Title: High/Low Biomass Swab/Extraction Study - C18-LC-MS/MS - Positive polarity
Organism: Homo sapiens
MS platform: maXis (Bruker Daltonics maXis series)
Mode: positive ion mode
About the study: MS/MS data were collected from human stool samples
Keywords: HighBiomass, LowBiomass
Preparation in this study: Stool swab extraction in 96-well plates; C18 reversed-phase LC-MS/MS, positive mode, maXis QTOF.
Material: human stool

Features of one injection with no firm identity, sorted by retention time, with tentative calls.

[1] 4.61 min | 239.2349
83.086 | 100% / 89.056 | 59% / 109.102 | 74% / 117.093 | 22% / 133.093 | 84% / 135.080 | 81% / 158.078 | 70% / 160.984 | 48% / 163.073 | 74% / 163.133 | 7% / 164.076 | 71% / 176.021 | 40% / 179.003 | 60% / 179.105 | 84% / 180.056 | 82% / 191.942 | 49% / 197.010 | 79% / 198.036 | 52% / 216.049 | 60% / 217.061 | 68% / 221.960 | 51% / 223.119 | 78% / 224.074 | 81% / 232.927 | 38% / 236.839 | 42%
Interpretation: No annotation.

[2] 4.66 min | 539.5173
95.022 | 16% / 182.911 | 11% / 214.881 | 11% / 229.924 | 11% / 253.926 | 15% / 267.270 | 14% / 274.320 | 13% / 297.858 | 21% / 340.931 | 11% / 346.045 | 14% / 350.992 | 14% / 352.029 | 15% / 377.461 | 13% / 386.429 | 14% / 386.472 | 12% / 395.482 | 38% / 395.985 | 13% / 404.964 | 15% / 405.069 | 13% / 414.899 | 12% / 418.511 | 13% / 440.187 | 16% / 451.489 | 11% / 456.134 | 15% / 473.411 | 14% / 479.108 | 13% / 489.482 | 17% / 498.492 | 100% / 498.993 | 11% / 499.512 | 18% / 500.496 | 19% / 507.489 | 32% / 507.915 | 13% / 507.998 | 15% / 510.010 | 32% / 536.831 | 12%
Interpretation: Mass differences fit CH4O to 507.489, C6H10O5 to 377.461.

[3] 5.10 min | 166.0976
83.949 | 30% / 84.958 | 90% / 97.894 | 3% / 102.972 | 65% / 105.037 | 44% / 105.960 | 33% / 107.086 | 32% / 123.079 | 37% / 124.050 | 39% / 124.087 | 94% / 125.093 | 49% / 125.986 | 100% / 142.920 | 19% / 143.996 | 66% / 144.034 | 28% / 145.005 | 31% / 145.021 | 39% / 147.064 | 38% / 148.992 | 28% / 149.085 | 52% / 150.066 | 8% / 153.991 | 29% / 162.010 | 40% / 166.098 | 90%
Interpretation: Mass differences fit C2H2O to 124.087, C3H6 to 124.050. Fragments with one fitting formula: 107.086 C8H11+.
